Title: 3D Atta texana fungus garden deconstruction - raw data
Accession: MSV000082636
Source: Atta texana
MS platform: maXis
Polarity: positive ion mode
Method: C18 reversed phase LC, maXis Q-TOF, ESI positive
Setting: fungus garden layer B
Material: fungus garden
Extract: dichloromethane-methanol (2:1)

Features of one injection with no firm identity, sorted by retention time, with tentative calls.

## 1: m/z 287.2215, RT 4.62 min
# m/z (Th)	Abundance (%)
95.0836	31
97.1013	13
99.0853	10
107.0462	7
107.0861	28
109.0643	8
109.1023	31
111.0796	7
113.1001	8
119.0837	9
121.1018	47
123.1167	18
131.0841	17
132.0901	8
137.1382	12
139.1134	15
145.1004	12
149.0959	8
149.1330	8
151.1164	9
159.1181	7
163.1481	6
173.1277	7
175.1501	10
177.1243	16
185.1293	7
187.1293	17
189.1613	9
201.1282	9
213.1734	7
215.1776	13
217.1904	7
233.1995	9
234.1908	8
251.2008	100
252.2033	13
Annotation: C16H31O4+; most likely C16H30O4 as [M+H]+. No structure assigned. Estimated probability 0.73.
Peaks:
- 97.1013 C7H13+
- 107.0861 C8H11+
- 109.0643 C7H9O+
- 111.0796 C7H11O+
- 121.1018 C9H13+
- 123.1167 C9H15+
- 145.1004 C11H13+
- 149.0959 C10H13O+
- 149.1330 C11H17+
- 251.2008 C16H27O2+ (2 H2O lost)

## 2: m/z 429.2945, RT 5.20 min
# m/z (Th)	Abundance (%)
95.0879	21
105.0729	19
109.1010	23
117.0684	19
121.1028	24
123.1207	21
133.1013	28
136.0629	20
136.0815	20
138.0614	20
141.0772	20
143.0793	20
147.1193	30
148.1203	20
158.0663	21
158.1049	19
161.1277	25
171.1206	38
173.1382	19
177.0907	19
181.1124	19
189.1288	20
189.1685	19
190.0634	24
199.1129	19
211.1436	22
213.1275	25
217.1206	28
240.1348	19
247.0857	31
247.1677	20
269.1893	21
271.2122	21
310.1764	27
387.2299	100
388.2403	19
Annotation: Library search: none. No confident formula. Fragments with one fitting formula: 133.1013 C10H13+, 109.1010 C8H13+.

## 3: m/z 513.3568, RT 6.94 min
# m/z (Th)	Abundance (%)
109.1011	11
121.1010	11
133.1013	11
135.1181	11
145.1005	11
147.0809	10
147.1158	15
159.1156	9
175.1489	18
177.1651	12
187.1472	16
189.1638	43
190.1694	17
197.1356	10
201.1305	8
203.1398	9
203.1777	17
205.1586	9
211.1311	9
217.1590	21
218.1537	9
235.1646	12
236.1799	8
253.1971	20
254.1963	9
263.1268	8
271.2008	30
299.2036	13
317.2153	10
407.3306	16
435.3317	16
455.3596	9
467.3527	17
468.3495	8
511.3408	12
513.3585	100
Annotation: Ion formula C32H49O5+; adduct and structure open.

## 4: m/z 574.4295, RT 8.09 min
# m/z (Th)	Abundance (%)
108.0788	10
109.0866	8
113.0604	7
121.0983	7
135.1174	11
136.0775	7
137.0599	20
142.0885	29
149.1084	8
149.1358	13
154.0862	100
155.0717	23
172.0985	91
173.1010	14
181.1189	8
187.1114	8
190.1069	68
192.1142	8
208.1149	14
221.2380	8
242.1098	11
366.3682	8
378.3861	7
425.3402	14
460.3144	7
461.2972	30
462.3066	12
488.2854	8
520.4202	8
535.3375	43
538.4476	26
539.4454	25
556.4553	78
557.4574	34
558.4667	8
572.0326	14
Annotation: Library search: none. No confident formula. Fragments with one fitting formula: 154.0862 C8H12NO2+, 135.1174 C10H15+, 113.0604 C6H9O2+.

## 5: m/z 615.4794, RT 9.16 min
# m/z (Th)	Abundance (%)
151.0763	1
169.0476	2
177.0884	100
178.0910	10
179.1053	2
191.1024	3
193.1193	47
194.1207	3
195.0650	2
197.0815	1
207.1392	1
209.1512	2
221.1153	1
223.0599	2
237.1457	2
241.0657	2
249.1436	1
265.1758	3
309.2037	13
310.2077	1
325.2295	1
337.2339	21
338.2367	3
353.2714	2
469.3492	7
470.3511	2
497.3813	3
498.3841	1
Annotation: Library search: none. No confident formula.

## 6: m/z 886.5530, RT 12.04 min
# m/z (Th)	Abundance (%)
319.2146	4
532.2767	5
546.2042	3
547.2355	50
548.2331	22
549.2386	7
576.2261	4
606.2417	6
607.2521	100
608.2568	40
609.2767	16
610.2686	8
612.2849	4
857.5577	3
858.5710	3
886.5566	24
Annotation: C55H73N4O6+; most likely C55H72N4O6 as [M+H]+. No structure assigned. Likely class: Tetrapyrroles and derivatives. The selected precursor is its M+1 isotope peak. Estimated probability 0.81.

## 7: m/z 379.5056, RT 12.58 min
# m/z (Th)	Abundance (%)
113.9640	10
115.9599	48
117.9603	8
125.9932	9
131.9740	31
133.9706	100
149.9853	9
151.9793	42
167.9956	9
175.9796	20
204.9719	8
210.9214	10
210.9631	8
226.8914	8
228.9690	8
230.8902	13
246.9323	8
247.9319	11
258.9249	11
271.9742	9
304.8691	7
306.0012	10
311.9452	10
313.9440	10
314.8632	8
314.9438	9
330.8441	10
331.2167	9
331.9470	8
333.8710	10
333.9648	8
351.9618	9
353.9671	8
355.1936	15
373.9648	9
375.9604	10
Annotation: Reads as inorganic or metal-containing ion. Estimated probability 0.65.
